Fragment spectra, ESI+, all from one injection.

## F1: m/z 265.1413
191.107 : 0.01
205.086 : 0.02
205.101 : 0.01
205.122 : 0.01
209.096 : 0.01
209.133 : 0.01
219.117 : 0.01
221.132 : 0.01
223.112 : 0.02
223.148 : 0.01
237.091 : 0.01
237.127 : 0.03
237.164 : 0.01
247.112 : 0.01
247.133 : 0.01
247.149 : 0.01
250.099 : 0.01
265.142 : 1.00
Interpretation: Ion formula probably C13H22NaO4+. The call may need more than this one scan. RT 629 s.

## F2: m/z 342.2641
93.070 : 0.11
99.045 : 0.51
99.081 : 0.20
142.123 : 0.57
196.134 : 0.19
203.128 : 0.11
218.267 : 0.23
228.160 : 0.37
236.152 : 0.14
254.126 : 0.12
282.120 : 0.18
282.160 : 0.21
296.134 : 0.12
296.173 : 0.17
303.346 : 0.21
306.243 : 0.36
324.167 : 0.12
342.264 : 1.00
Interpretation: Ion formula probably C19H36NO4+. RT 627 s.
Peak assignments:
  93.070 C7H9+
  99.045 C5H7O2+
  99.081 C6H11O+
  142.123 C8H16NO+
  196.134 C11H18NO2+
  203.128 C10H19O4+
  228.160 C12H22NO3+
  306.243 C19H32NO2+ loss of 2 H2O
  342.264 C19H36NO4+ precursor

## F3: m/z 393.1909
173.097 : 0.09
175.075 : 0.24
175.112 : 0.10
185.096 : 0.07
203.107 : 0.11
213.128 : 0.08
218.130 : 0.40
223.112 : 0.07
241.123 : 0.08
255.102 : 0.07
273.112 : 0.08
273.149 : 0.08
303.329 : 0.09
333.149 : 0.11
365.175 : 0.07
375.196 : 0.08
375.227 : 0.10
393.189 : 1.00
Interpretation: Ion formula probably C21H29O7+. RT 622 s.
Possible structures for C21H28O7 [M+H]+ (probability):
  CCOC(=O)C1C(=O)CC(C)(O)C(C(=O)OCC)C1c1ccc(OCC)cc1, p=0.15
  Viguiestenin, C=C1C(=O)OC2C=C(C)C(OC(C)=O)CC3OC3(C)CC(OC(=O)C(C)C)C12, p=0.05
  other, p=0.80
Peak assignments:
  173.097 C12H13O+
  175.075 C11H11O2+
  175.112 C12H15O+
  185.096 C13H13O+
  203.107 C13H15O2+
  213.128 C15H17O+
  218.130 C14H18O2+•
  241.123 C16H17O2+
  273.112 C16H17O4+
  273.149 C17H21O3+
  393.189 C21H29O7+ precursor

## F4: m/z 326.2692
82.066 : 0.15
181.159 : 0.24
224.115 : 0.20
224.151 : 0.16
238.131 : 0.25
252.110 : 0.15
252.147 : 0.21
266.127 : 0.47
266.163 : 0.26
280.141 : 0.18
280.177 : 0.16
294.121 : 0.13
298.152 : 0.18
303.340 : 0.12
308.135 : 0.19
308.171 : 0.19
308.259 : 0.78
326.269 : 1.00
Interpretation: Ion C19H36NO3+, likely [M+H]+ of C19H35NO3; structure open. RT 621 s.

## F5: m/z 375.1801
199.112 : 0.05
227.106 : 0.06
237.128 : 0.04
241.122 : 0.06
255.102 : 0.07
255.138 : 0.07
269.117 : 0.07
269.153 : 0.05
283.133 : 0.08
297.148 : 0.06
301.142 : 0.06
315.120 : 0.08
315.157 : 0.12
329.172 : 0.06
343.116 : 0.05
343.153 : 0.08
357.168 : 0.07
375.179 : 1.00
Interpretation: Ion C21H27O6+, likely [M+H]+ of C21H26O6; structure open. RT 630 s.
Peak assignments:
  199.112 C14H15O+
  227.106 C15H15O2+
  237.128 C17H17O+
  241.122 C16H17O2+
  255.102 C16H15O3+
  255.138 C17H19O2+
  269.117 C17H17O3+
  269.153 C18H21O2+
  283.133 C18H19O3+ loss of C3H8O3
  297.148 C19H21O3+ loss of C2H6O3
  375.179 C21H27O6+ precursor

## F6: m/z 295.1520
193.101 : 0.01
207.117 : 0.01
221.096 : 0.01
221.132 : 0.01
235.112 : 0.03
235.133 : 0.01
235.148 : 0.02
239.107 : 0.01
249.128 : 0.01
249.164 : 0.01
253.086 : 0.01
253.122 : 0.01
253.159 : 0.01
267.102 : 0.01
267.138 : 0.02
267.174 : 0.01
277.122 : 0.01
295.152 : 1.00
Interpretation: Reads as calcium adduct ion (CaC14H27N2S+). RT 622 s.

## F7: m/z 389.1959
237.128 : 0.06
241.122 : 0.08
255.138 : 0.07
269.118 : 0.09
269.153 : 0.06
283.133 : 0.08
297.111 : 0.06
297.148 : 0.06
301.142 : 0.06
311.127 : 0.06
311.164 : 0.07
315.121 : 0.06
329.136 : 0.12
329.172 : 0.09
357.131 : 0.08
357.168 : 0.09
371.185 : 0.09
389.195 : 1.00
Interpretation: Ion C22H29O6+, likely [M+H]+ of C22H28O6; structure open. RT 623 s.
Peak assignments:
  237.128 C17H17O+
  241.122 C16H17O2+
  255.138 C17H19O2+
  269.118 C17H17O3+
  269.153 C18H21O2+
  283.133 C18H19O3+
  389.195 C22H29O6+ precursor

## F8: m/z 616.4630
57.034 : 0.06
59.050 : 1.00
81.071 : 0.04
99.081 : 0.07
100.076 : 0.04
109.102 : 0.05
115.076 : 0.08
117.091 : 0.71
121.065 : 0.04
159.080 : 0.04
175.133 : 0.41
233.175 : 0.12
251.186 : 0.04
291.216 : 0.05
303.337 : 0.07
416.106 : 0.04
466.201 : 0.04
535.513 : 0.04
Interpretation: Likely PPG (10), CC(O)COC(C)COC(C)COC(C)COC(C)COC(C)COC(C)COC(C)COC(C)COC(C)CO (C30H62O11, [M+NH4]+). RT 626 s.
Possible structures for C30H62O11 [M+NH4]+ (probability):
  PPG (10), CC(O)COC(C)COC(C)COC(C)COC(C)COC(C)COC(C)COC(C)COC(C)COC(C)CO, p=0.79
  CC(O)COC(C)COC(C)COC(C)COC(C)COCC(C)OCC(C)OCC(C)OCC(C)OCC(C)O, p=0.06
  other, p=0.15
Peak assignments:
  57.034 C3H5O+
  59.050 C3H7O+
  81.071 C6H9+
  99.081 C6H11O+
  109.102 C8H13+
  115.076 C6H11O2+
  117.091 C6H13O2+
  121.065 C8H9O+
  175.133 C9H19O3+
  233.175 C12H25O4+

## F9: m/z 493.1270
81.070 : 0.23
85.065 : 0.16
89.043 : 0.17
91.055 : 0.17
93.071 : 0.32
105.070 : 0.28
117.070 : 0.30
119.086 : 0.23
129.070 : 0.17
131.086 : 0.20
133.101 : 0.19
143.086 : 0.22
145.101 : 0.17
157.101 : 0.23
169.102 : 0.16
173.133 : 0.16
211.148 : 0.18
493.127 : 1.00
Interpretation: Small ions: 173.133 C13H17+, 169.102 C13H13+, 157.101 C12H13+, 145.101 C11H13+, 143.086 C11H11+, 133.101 C10H13+, 131.086 C10H11+, 129.070 C10H9+, 119.086 C9H11+, 117.070 C9H9+, 105.070 C8H9+, 93.071 C7H9+, 81.070 C6H9+. Formula candidates: C22H25N2O9S+ (91% of fragment height); C30H21O7+ (86% of fragment height). RT 631 s.

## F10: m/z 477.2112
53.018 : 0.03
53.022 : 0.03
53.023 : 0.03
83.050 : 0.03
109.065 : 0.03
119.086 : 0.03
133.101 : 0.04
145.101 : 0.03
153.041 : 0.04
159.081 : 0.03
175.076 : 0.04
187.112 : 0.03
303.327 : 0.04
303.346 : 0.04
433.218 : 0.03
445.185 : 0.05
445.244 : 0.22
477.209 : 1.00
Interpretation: Losses from the precursor: CH4O to 445.185. Small ions: 159.081 C11H11O+, 145.101 C11H13+, 133.101 C10H13+, 119.086 C9H11+, 109.065 C7H9O+, 83.050 C5H7O+. RT 621 s.

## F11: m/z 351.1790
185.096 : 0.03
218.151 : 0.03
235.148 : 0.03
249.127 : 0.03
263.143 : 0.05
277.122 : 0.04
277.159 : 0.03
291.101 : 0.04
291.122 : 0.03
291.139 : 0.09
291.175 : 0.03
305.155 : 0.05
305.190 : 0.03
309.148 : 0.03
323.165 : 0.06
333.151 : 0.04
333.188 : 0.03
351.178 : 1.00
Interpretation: Unassigned. RT 628 s.

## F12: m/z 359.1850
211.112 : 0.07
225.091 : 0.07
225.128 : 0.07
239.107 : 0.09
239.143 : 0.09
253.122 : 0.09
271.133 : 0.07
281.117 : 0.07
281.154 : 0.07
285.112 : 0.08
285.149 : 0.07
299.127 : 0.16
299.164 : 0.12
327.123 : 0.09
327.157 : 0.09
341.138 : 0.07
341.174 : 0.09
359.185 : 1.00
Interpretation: Ion formula C21H27O5+; adduct and structure open. RT 625 s.
Peak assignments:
  211.112 C15H15O+
  225.091 C15H13O2+
  225.128 C16H17O+
  239.107 C16H15O2+
  239.143 C17H19O+
  253.122 C17H17O2+
  271.133 C17H19O3+ loss of C4H8O2
  281.117 C18H17O3+ loss of C3H10O2
  281.154 C19H21O2+ loss of C2H6O3
  285.112 C17H17O4+ loss of C4H10O
  285.149 C18H21O3+ loss of C3H6O2
  359.185 C21H27O5+ precursor

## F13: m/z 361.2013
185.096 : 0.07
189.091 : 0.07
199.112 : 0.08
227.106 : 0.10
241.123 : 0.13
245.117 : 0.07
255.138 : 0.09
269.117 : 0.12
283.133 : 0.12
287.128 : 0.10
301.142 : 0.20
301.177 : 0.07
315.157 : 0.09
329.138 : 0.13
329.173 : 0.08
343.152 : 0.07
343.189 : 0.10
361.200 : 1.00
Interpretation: Ion formula C21H29O5+; adduct and structure open. RT 632 s.
Peak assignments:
  185.096 C13H13O+
  189.091 C12H13O2+
  199.112 C14H15O+
  227.106 C15H15O2+
  241.123 C16H17O2+
  245.117 C15H17O3+
  255.138 C17H19O2+
  283.133 C18H19O3+ loss of C3H10O2
  287.128 C17H19O4+ loss of C4H10O
  361.200 C21H29O5+ precursor

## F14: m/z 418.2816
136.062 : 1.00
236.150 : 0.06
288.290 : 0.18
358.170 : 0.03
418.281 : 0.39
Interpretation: Ion formula probably C22H36N5O3+. RT 633 s.
Possible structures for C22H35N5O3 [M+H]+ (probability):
  CCCCCCCCCCCC(=O)Nc1ncnc2c1ncn2C1CCC(CO)O1, p=0.18
  COC(=O)CCCCCCCCCCCCCCC(=O)Nc1ncnc2nc[nH]c12 (in silico), p=0.07
  O=C(O)CCCCCCCCCCCCCCCC(=O)Nc1ncnc2nc[nH]c12 (in silico), p=0.04
  other, p=0.71
Peak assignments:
  136.062 C5H6N5+
  418.281 C22H36N5O3+ precursor

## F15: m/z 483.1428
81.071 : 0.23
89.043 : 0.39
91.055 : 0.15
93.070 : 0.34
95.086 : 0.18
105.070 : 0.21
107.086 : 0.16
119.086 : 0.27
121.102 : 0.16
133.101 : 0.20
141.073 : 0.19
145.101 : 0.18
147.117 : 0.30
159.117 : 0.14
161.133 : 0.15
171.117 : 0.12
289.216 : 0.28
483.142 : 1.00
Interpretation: Small ions: 171.117 C13H15+, 161.133 C12H17+, 159.117 C12H15+, 147.117 C11H15+, 145.101 C11H13+, 133.101 C10H13+, 121.102 C9H13+, 119.086 C9H11+, 107.086 C8H11+, 105.070 C8H9+, 95.086 C7H11+, 93.070 C7H9+, 91.055 C7H7+, 81.071 C6H9+. Commonly read as 91.055 (benzyl or tropylium), though other structures fit. RT 628 s.

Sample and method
Listed for the study as a whole: Synechococcus, environmental samples
Instrument: Orbitrap QExactive HF
Preparation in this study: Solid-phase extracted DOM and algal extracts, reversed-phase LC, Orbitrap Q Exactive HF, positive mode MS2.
Material: mixture of algal extract and marine DOM
Study: DOM Interlab-LCMS 2021 - lab15
Keywords: DOM, Interlab Study
Accession: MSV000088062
